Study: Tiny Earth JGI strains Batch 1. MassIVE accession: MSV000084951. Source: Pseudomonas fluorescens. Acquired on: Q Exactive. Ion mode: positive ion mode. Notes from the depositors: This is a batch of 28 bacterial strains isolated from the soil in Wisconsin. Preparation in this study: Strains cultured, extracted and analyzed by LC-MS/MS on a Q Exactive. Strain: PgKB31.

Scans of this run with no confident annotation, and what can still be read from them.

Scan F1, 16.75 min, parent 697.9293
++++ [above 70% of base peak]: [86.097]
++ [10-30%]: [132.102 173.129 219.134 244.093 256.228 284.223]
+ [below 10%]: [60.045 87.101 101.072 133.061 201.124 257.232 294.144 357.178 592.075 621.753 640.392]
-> By mass alone: 173.129 C8H17N2O2+, 132.102 C6H14NO2+, 86.097 C5H12N+. Commonly read as 86.097 (leucine or isoleucine immonium), though other structures fit.

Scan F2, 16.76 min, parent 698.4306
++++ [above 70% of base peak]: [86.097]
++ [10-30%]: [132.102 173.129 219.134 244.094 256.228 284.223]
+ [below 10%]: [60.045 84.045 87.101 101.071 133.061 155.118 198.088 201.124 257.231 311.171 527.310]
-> By mass alone: 173.129 C8H17N2O2+, 132.102 C6H14NO2+, 86.097 C5H12N+. Commonly read as 86.097 (leucine or isoleucine immonium), though other structures fit.

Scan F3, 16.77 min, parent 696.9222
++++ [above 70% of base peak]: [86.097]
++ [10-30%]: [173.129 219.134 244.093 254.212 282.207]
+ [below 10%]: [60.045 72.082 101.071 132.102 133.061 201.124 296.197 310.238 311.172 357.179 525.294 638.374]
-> By mass alone: 173.129 C8H17N2O2+, 132.102 C6H14NO2+, 86.097 C5H12N+. Commonly read as 86.097 (leucine or isoleucine immonium), though other structures fit.
